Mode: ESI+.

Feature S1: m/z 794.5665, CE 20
109.1016	9	C8H13+
121.1013	8
259.2049	8	C18H27O+
261.2198	17
262.2238	10
335.2570	100	C21H35O3+
336.2604	67
337.2688	20
338.2729	9
595.4709	10
596.4729	21
613.4803	16
614.4843	41
615.4871	11
Best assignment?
Tentative composition C45H81NO8P+. This scan alone may not settle the call. Retention 3.8 min.

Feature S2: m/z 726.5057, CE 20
169.0268	4
184.0746	67	C5H15NO4P+
597.4884	100
598.4880	41	C38H64NO4+
599.4907	10
Which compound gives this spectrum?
Composition C40H73NO8P+; not identified further. Likely class: Glycerophospholipids. Retention 3.7 min.

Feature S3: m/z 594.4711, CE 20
109.1005	7	C8H13+
111.1179	6	C8H15+
135.1161	12
147.1170	18	C11H15+
149.1332	7	C11H17+
151.1430	6
161.1337	16	C12H17+
175.1473	7
180.0928	5
189.1665	8
243.2031	6
257.2240	6
397.3832	100	C29H49+
398.3850	30
Best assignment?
[M+NH4]+ of C35H60O6; a weak lead is Daucosterol, CCC(CCC(C)C1CCC2C3CC=C4CC(OC5OC(CO)C(O)C(O)C5O)CCC4(C)C3CCC12C)C(C)C or something close to it. Likely class: Steroids and steroid derivatives. Retention 3.4 min.
Ranked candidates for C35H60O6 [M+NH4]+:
Daucosterol, CCC(CCC(C)C1CCC2C3CC=C4CC(OC5OC(CO)C(O)C(O)C5O)CCC4(C)C3CCC12C)C(C)C, p=56%
not listed, p=44%

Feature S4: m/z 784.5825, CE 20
184.0737	100	C5H15NO4P+
185.0769	5
784.5815	22	precursor
Best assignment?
Ion C44H83NO8P+, likely [M+H]+ of C44H82NO8P; structure open. Likely class: Glycerophospholipids. Retention 4.3 min.

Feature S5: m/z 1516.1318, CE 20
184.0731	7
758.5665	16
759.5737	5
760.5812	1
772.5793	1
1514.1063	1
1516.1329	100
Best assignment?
Composition C84H161N2O16P2+; not identified further. Another ion of the same compound would help confirm this. Retention 4.1 min.

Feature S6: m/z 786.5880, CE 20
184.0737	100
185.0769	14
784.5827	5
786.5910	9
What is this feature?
Probably PC 36:3, C44H82NO8P, as [M+H]+. What was isolated is the M+2 isotope of that ion. Retention 4.3 min.

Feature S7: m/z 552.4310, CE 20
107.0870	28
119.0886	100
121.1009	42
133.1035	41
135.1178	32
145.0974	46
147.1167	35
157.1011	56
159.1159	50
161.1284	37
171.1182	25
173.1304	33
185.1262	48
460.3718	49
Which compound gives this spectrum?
Small ions: 171.1182 C13H15+, 157.1011 C12H13+, 147.1167 C11H15+, 145.0974 C6H13N2O2+. Formula: undetermined. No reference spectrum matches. Retention 5.3 min.

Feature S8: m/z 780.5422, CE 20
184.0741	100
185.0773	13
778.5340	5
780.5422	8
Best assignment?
Probably PC 36:6, C44H76NO8P, as [M+H]+. What was isolated is the M+2 isotope of that ion. Retention 3.6 min.

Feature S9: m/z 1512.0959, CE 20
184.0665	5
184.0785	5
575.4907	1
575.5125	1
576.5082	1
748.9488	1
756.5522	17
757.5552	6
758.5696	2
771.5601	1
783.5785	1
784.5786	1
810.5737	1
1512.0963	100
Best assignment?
Composition C84H157N2O16P2+; not identified further. Another ion of the same compound would help confirm this. Retention 4.0 min.

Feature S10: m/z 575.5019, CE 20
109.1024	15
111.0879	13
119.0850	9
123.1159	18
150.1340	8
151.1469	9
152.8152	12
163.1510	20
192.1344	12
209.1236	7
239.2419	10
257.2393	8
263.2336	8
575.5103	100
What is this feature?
Small ions: 109.1024 C8H13+. Formula: undetermined. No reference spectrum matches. Retention 5.2 min.

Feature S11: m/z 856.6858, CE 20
238.2171	8	C15H28NO+
262.2574	11
263.2300	7
263.2532	6
298.2729	10
658.5765	6
658.6182	12	C43H80NO3+
676.5840	26
676.6246	100	C43H82NO4+
677.6266	43
694.4713	9
694.6292	71	C47H82O3+•
695.6351	29
695.6628	18	C47H85NO2+•
What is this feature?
Tentatively the lipid HexCer 43:2;O4 (C49H93NO10, [M+H]+). Retention 5.1 min.

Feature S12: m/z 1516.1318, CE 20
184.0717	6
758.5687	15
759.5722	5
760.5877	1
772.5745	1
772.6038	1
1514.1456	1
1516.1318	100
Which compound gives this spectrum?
Composition C84H161N2O16P2+; not identified further. Another ion of the same compound would help confirm this. Retention 4.2 min.

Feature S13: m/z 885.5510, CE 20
547.2315	84
548.2343	32
549.2397	5
579.2590	10	C34H35N4O5+
580.2618	3
606.2466	21	C35H34N4O6+•
607.2530	100	C35H35N4O6+
608.2571	43
609.2486	5
609.2731	4
857.5568	8	C54H73N4O5+
858.5487	5	C54H72N3O6+
885.5506	98	precursor
What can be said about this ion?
Ion C55H73N4O6+, likely [M+H]+ of C55H72N4O6; structure open. Likely class: Tetrapyrroles and derivatives. Retention 5.2 min.
Ranked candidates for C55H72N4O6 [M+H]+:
C=CC1=C(C)C2=NC1=CC1=NC(=C(CC)C1=CO)C=c1[nH]c3c(c1C)C(=O)C(C(=O)OC)C=3C1=NC(=C2)C(C)C1CCC(=O)OCC=C(C)CCCC(C)CCCC(C)CCCC(C)C, p=30%
C=CC1=C(C)C2=NC1=CC1=NC(=CC3=NC4=C(C5=NC(=C2)C(C)C5CCC(=O)OCC=C(C)CCCC(C)CCCC(C)CCCC(C)C)C(O)(C(=O)OC)C(=O)C4=C3C)C(CC)=C1C, p=7%
C=CC1=C2C=C3N=C(C=c4[nH]c5c(c4C)C(=O)C(C(=O)OC)C=5C4=NC(=CC(=N2)C1=CO)C(C)C4CCC(=O)OCC=C(C)CCCC(C)CCCC(C)CCCC(C)C)C(CC)=C3C, p=4%
not listed, p=59%

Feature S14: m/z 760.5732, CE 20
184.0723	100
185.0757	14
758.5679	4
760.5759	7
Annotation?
Composition C42H81NO8P+; not identified further. What was isolated is the M+2 isotope of that ion. Retention 4.1 min.

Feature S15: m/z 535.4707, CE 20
109.0229	19
127.0395	15	C6H7O3+
139.0330	19
139.0406	22
139.0832	14
167.1156	14
195.0992	14
209.1173	13	C12H17O3+
223.1313	12
223.1691	15	C14H23O2+
251.1608	26
293.2146	12
517.4607	100	C34H61O3+
518.4724	29	C34H62O3+•
What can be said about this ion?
Tentative composition C34H63O4+. Retention 5.2 min.

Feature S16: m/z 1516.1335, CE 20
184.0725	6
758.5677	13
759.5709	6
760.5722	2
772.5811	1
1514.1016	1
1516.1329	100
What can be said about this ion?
Composition C84H161N2O16P2+; not identified further. Another ion of the same compound would help confirm this. Retention 4.2 min.

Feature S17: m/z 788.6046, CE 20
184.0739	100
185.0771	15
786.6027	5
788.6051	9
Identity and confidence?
Composition C44H85NO8P+; not identified further. Likely class: Glycerophospholipids. What was isolated is the M+2 isotope of that ion. Retention 4.6 min.

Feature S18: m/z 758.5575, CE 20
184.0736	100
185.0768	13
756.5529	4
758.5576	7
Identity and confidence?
Probably PC 34:3, C42H78NO8P, as [M+H]+. What was isolated is the M+2 isotope of that ion. Retention 3.9 min.

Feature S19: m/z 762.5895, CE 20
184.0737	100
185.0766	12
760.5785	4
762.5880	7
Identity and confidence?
Probably PC 34:1, C42H82NO8P, as [M+H]+. What was isolated is the M+2 isotope of that ion. Retention 4.4 min.

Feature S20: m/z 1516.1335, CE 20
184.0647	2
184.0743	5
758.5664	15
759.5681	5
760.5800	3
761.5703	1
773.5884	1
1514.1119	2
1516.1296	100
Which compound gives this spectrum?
Composition C84H161N2O16P2+; not identified further. Another ion of the same compound would help confirm this. Retention 4.2 min.

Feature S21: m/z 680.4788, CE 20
383.1388	18
439.2032	54	C26H32O4P+
440.2091	10
495.2654	100	C30H40O4P+
496.2665	26
497.2761	7
551.3076	17
551.3314	61	C34H48O4P+
552.3289	27	C33H47NO4P+
607.3907	55	C38H56O4P+
608.3994	15	C38H57O4P+•
663.4517	75	C42H64O4P+
664.4586	25
665.4722	7
Best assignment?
Tentative composition C42H67NO4P+. Likely class: Organic phosphoric acids and derivatives. Retention 5.1 min.

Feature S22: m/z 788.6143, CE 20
184.0738	100	C5H15NO4P+
185.0710	3
185.0831	4
788.6127	24	precursor
Best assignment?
Ion C44H87NO8P+, likely [M+H]+ of C44H86NO8P; structure open. Likely class: Glycerophospholipids. Retention 4.9 min.

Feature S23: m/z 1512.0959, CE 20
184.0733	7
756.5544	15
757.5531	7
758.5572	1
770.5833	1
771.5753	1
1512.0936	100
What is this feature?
Composition C84H157N2O16P2+; not identified further. Another ion of the same compound would help confirm this. Retention 4.0 min.

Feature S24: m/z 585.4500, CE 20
109.1029	15
119.0872	11
121.1027	17
123.1181	15
131.0879	10
133.1023	11	C10H13+
135.1183	23
147.1180	21	C11H15+
159.1189	13
171.1196	10
307.2270	20	C19H31O3+
335.2600	18	C21H35O3+
493.3918	10	C30H53O5+
585.4497	100	precursor
Best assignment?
Tentative composition C37H61O5+. Retention 3.6 min.

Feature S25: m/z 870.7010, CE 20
262.2539	17	C18H32N+
280.2633	23	C18H34NO+
593.2656	13
593.2874	12
654.6212	6
672.6262	14
690.6414	90	C44H84NO4+
691.6384	52	C48H83O2+
692.6524	9
708.5751	8
708.6470	100	C48H84O3+•
709.6503	47
709.6788	13	C48H87NO2+•
710.6596	16	C48H86O3+•
Which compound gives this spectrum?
Tentatively the lipid HexCer 44:2;O4 (C50H95NO10, [M+H]+). Retention 5.3 min.

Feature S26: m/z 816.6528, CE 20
262.2507	27
263.2441	9
280.2640	24	C18H34NO+
281.2744	6
298.2744	9	C18H36NO2+
356.3469	4
618.5782	11	C44H74O+•
619.5836	10	C44H75O+
636.5885	91	C44H76O2+•
637.5955	45	C44H77O2+
638.5922	8	C43H76NO2+
654.5999	100	C44H78O3+•
655.6058	47
656.6069	7
Which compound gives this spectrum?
Tentatively the lipid HexCer 40:1;O4 (C46H89NO10, [M+H]+). Retention 4.8 min.

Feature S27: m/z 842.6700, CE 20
262.2531	17	C18H32N+
263.2371	6	C18H31O+
263.2580	4
280.2638	20	C18H34NO+
281.2664	5
298.2724	10
644.5963	17
645.5997	9	C46H77O+
662.6058	93	C46H78O2+•
663.6094	43
664.6143	11
680.6158	100	C46H80O3+•
681.6190	53	C46H81O3+
682.6291	9
What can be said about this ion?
Tentatively the lipid HexCer 42:2;O4 (C48H91NO10, [M+H]+). Retention 4.9 min.

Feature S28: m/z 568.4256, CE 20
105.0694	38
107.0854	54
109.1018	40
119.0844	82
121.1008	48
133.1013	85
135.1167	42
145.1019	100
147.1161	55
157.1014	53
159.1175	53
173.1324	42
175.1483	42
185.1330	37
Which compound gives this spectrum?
Small ions: 173.1324 C13H17+, 159.1175 C12H15+, 157.1014 C12H13+, 145.1019 C11H13+, 133.1013 C10H13+, 109.1018 C8H13+, 107.0854 C8H11+, 105.0694 C8H9+. Formula: undetermined. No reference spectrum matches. Retention 3.5 min.

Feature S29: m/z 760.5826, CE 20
184.0736	100	C5H15NO4P+
185.0766	6
760.5824	21	precursor
Which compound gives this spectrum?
Ion C42H83NO8P+, likely [M+H]+ of C42H82NO8P; structure open. Likely class: Glycerophospholipids. Retention 4.4 min.

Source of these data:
Listed for the study as a whole: Arabidopsis thaliana, Oryza sativa, Solanum melongena, blank sample
Instrument: Waters XEVO-G2QTOF
Title: A lipidome atlas in MS-DIAL 4 (Plants study)
